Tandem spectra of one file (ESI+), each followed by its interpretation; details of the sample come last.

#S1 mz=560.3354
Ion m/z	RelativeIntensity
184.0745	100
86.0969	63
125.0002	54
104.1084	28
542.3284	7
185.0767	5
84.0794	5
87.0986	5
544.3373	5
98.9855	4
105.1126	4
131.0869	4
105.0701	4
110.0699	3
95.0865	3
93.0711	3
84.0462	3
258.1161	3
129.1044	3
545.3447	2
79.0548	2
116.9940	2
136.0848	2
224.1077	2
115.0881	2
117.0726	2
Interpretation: Ion C28H51NO8P+, likely [M+H]+ of C28H50NO8P; structure open. It comes off at 2.6 min.
Fragment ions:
84.0794: C5H10N+
86.0969: C5H12N+
98.9855: H4O4P+
104.1084: C5H14NO+
542.3284: C28H49NO7P+

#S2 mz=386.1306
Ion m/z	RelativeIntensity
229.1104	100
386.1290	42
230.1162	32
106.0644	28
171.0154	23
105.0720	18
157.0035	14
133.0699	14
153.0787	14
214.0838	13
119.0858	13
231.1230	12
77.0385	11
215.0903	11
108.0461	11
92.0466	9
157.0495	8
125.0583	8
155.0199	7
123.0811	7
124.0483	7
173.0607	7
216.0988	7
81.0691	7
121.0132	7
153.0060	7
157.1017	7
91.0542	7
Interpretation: Ion C18H20N5O3S+, likely [M+H]+ of C18H19N5O3S; structure open. It comes off at 2.7 min.
Fragment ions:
77.0385: C6H5+
81.0691: C6H9+
91.0542: C7H7+
106.0644: C7H8N+
119.0858: C9H11+
121.0132: C4HN4O+
123.0811: C8H11O+
133.0699: C6H13OS+
153.0060: C4HN4O3+
155.0199: C4H3N4O3+
157.0495: C8H5N4+
157.1017: C12H13+
173.0607: C11H9O2+
215.0903: C14H15S+
386.1290: C18H20N5O3S+ (precursor)

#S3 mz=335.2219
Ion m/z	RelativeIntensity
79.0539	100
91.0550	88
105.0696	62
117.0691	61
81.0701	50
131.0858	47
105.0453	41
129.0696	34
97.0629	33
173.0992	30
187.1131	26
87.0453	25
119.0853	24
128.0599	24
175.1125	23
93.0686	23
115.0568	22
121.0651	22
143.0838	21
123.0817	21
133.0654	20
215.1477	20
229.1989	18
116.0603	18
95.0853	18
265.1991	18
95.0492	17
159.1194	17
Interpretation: Ion C20H31O4+, likely [M+H]+ of C20H30O4; structure open. It comes off at 2.7 min.
Fragment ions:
79.0539: C6H7+
81.0701: C6H9+
87.0453: C4H7O2+
91.0550: C7H7+
93.0686: C7H9+
95.0492: C6H7O+
95.0853: C7H11+
105.0696: C8H9+
117.0691: C9H9+
119.0853: C9H11+
121.0651: C8H9O+
123.0817: C8H11O+
129.0696: C10H9+
131.0858: C10H11+
133.0654: C9H9O+
175.1125: C12H15O+
187.1131: C13H15O+
Possible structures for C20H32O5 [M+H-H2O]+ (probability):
0.18 15-keto Prostaglandin E1, CCCCCC(=O)C=CC1C(O)CC(=O)C1CCCCCCC(=O)O
0.82 other

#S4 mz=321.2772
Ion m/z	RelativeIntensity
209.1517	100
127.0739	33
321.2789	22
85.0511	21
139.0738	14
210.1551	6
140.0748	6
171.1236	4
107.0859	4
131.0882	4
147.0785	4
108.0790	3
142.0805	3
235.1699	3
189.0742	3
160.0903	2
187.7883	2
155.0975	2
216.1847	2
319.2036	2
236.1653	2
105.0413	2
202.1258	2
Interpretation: Best ion formula, uncertain: C21H37O2+. A better scan would help confirm this. It comes off at 2.8 min.
Fragment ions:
107.0859: C8H11+
127.0739: C7H11O2+
139.0738: C8H11O2+
209.1517: C13H21O2+
321.2789: C21H37O2+ (precursor)
Possible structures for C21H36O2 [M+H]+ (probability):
0.16 pregnanediol, CC(O)C1CCC2C3CCC4CC(O)CCC4(C)C3CCC12C
0.84 other

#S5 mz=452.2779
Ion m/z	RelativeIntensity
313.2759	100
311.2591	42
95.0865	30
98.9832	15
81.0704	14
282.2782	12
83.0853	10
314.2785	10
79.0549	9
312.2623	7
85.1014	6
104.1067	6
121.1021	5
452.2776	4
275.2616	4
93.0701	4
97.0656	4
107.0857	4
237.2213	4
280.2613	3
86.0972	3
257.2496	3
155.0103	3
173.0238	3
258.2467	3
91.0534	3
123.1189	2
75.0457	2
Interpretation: Ion C21H43NO7P+, likely [M+H]+ of C21H42NO7P; structure open. It comes off at 2.9 min.
Fragment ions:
79.0549: C6H7+
81.0704: C6H9+
83.0853: C6H11+
85.1014: C6H13+
93.0701: C7H9+
95.0865: C7H11+
98.9832: H4O4P+
104.1067: C5H14NO+
121.1021: C9H13+
282.2782: C18H36NO+
311.2591: C19H35O3+
313.2759: C19H37O3+
452.2776: C21H43NO7P+ (precursor)

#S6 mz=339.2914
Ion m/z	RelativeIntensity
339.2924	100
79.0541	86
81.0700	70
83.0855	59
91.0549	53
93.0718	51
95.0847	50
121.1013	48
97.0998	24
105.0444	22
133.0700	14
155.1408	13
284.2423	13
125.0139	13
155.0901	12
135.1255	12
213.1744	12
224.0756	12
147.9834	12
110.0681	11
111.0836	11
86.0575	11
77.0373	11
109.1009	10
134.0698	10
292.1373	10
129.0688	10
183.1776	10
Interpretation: Best ion formula, uncertain: C21H39O3+. It comes off at 3.0 min.
Fragment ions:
77.0373: C6H5+
79.0541: C6H7+
81.0700: C6H9+
83.0855: C6H11+
91.0549: C7H7+
93.0718: C7H9+
95.0847: C7H11+
97.0998: C7H13+
109.1009: C8H13+
121.1013: C9H13+
129.0688: C10H9+
339.2924: C21H39O3+ (precursor)

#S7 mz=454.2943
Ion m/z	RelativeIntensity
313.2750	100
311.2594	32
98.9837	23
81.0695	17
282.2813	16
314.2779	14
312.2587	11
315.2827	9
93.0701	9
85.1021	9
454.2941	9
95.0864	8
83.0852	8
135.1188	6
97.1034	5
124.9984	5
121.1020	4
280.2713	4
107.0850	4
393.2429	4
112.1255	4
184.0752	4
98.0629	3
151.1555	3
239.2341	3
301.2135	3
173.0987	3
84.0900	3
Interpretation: Likely the lipid LPE 16:0 (C21H44NO7P, [M+H]+). It comes off at 3.0 min.
Fragment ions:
81.0695: C6H9+
83.0852: C6H11+
85.1021: C6H13+
93.0701: C7H9+
95.0864: C7H11+
98.9837: H4O4P+
121.1020: C9H13+
135.1188: C10H15+
282.2813: C18H36NO+
311.2594: C19H35O3+
313.2750: C19H37O3+
454.2941: C21H45NO7P+ (precursor)

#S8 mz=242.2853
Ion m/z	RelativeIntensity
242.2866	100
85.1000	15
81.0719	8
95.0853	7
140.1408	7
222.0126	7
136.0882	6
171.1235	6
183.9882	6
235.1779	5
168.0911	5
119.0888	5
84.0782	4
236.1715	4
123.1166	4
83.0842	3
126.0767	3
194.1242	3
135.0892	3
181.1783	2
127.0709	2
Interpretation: Best ion formula, uncertain: C16H36N+. It comes off at 3.1 min.

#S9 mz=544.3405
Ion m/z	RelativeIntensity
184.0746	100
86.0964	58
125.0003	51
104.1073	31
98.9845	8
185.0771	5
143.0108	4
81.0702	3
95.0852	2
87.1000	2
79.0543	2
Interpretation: A weak lead: LPC 20:4, C28H50NO7P, [M+H]+. It comes off at 3.1 min.
Fragment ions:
86.0964: C5H12N+
98.9845: H4O4P+
104.1073: C5H14NO+

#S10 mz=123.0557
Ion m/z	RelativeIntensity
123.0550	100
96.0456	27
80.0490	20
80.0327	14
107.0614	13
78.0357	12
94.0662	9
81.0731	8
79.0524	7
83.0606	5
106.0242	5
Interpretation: Tentatively Nicotinamide, NC(=O)c1cccnc1 (C6H6N2O, [M+H]+). It comes off at 3.2 min.
Fragment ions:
78.0357: C5H4N+
80.0490: C5H6N+
96.0456: C5H6NO+
123.0550: C6H7N2O+ (precursor)
Possible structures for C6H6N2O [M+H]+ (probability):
0.56 Nicotinamide, NC(=O)c1cccnc1
0.12 Isonicotinamide, NC(=O)c1ccncc1
0.11 5H-imidazo[2,1-b][1,3]oxazine, C1=COc2nccn2C1
0.21 other

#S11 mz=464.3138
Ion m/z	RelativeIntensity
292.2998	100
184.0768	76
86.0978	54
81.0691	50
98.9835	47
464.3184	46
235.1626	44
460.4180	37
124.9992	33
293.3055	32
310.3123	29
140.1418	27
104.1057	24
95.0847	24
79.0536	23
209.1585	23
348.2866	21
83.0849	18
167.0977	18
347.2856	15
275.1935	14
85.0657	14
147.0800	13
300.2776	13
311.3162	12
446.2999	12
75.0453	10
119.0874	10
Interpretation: A weak lead: LPE O-18:2, C23H46NO6P, [M+H]+. A better scan would help confirm this. It comes off at 3.2 min.
Fragment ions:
75.0453: C3H7O2+
79.0536: C6H7+
81.0691: C6H9+
83.0849: C6H11+
85.0657: C5H9O+
86.0978: C5H12N+
95.0847: C7H11+
98.9835: H4O4P+
104.1057: C5H14NO+
119.0874: C9H11+
140.1418: C9H18N+
147.0800: C10H11O+
292.2998: C20H38N+
310.3123: C20H40NO+
446.2999: C23H45NO5P+
464.3184: C23H47NO6P+ (precursor)

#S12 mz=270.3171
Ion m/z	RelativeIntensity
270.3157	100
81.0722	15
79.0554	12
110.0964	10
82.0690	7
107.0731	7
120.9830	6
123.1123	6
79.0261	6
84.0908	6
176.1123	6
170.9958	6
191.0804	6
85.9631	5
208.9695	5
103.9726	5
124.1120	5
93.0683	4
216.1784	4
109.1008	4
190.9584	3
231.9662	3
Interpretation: Best ion formula, uncertain: C18H40N+. A better scan would help confirm this. It comes off at 3.3 min.

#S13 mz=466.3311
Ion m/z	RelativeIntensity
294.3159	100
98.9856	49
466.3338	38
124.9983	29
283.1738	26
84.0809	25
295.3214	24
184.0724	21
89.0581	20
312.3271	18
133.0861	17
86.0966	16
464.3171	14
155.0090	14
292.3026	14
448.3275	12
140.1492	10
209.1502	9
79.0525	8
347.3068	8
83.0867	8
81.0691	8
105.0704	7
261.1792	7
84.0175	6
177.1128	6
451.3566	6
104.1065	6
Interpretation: A weak lead: LPE O-18:1, C23H48NO6P, [M+H]+. It comes off at 3.4 min.
Fragment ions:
79.0525: C6H7+
81.0691: C6H9+
83.0867: C6H11+
84.0809: C5H10N+
86.0966: C5H12N+
98.9856: H4O4P+
104.1065: C5H14NO+
105.0704: C8H9+
155.0090: C3H8O5P+
292.3026: C20H38N+
294.3159: C20H40N+
312.3271: C20H42NO+
466.3338: C23H49NO6P+ (precursor)

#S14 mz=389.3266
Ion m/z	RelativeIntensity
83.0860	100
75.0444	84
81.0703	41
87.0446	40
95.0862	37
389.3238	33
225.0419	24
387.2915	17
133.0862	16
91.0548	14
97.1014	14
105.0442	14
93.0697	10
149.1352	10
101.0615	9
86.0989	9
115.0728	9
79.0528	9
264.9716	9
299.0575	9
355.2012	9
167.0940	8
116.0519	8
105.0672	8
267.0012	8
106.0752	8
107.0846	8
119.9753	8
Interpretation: Best ion formula, uncertain: C22H45O5+. A better scan would help confirm this. It comes off at 3.4 min.
Fragment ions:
75.0444: C3H7O2+
79.0528: C6H7+
81.0703: C6H9+
83.0860: C6H11+
87.0446: C4H7O2+
91.0548: C7H7+
93.0697: C7H9+
95.0862: C7H11+
97.1014: C7H13+
101.0615: C5H9O2+
107.0846: C8H11+
389.3238: C22H45O5+ (precursor)

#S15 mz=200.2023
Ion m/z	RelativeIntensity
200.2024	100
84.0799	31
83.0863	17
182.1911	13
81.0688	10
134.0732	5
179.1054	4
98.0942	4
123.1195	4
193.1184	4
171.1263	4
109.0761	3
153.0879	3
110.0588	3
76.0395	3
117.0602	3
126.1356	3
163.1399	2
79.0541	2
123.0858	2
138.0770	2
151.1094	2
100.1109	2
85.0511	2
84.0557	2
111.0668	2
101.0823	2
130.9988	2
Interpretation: Best ion formula, uncertain: C12H26NO+. It comes off at 3.4 min.
Fragment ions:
79.0541: C6H7+
81.0688: C6H9+
83.0863: C6H11+
84.0799: C5H10N+
100.1109: C6H14N+
182.1911: C12H24N+
200.2024: C12H26NO+ (precursor)

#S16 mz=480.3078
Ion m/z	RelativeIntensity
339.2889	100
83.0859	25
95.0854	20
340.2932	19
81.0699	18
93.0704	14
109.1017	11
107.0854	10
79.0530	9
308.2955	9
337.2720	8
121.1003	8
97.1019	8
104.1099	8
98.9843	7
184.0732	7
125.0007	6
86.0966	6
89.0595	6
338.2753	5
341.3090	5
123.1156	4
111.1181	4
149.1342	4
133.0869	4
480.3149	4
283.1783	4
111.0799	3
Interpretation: Composition C23H47NO7P+; not identified further. Class: Glycerophospholipids. A better scan would help confirm this. It comes off at 3.6 min.
Fragment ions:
79.0530: C6H7+
81.0699: C6H9+
83.0859: C6H11+
86.0966: C5H12N+
89.0595: C4H9O2+
93.0704: C7H9+
95.0854: C7H11+
97.1019: C7H13+
98.9843: H4O4P+
107.0854: C8H11+
109.1017: C8H13+
121.1003: C9H13+
123.1156: C9H15+
308.2955: C20H38NO+
337.2720: C21H37O3+
339.2889: C21H39O3+
341.3090: C21H41O3+
480.3149: C23H47NO7P+ (precursor)

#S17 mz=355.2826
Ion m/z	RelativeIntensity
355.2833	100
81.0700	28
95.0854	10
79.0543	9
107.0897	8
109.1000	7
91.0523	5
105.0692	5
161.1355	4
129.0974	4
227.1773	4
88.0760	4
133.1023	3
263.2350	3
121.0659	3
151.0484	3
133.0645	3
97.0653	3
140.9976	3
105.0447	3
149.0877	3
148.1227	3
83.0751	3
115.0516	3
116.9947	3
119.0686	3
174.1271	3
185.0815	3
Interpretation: Best ion formula, uncertain: C21H39O4+. A better scan would help confirm this. It comes off at 3.6 min.
Fragment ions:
79.0543: C6H7+
81.0700: C6H9+
95.0854: C7H11+
97.0653: C6H9O+
105.0692: C8H9+
109.1000: C8H13+
121.0659: C8H9O+
133.0645: C9H9O+
133.1023: C10H13+
185.0815: C9H13O4+
263.2350: C18H31O+
355.2833: C21H39O4+ (precursor)

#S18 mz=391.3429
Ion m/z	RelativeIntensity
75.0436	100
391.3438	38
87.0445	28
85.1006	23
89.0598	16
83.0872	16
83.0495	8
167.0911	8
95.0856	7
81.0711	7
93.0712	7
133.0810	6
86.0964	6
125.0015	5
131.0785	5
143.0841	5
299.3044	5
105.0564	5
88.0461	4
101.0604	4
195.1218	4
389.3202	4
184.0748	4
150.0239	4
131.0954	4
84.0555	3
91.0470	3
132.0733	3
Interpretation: Tentatively 3-(3-hexadecoxy-2-hydroxypropoxy)propane-1,2-diol, CCCCCCCCCCCCCCCCOCC(O)COCC(O)CO or a related isomer (C22H46O5, [M+H]+). It comes off at 3.6 min.
Fragment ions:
75.0436: C3H7O2+
81.0711: C6H9+
83.0495: C5H7O+
83.0872: C6H11+
85.1006: C6H13+
87.0445: C4H7O2+
93.0712: C7H9+
95.0856: C7H11+
101.0604: C5H9O2+
105.0564: C4H9O3+
167.0911: C6H15O5+
391.3438: C22H47O5+ (precursor)
Possible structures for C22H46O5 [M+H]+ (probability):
0.27 3-(3-hexadecoxy-2-hydroxypropoxy)propane-1,2-diol, CCCCCCCCCCCCCCCCOCC(O)COCC(O)CO
0.18 CC(C)CCCC(C)CCCC(C)CCCOCC(O)COCC(O)CO
0.55 other

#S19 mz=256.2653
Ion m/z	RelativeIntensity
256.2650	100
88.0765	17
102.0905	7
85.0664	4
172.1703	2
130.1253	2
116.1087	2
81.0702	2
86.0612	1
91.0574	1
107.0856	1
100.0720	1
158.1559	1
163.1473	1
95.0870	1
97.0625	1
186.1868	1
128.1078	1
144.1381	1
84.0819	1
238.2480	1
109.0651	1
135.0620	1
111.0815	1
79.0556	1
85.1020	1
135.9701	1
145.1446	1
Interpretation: Tentatively Palmitamide, CCCCCCCCCCCCCCCC(N)=O or a related isomer (C16H33NO, [M+H]+). It comes off at 3.7 min.
Fragment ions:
81.0702: C6H9+
84.0819: C5H10N+
85.0664: C5H9O+
86.0612: C4H8NO+
88.0765: C4H10NO+
95.0870: C7H11+
102.0905: C5H12NO+
107.0856: C8H11+
116.1087: C6H14NO+
128.1078: C7H14NO+
144.1381: C8H18NO+
158.1559: C9H20NO+
172.1703: C10H22NO+
186.1868: C11H24NO+
256.2650: C16H34NO+ (precursor)
Possible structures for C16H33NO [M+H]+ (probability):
0.69 Palmitamide, CCCCCCCCCCCCCCCC(N)=O
0.31 other

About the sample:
Source: Mus musculus
MS platform: maXis
Title: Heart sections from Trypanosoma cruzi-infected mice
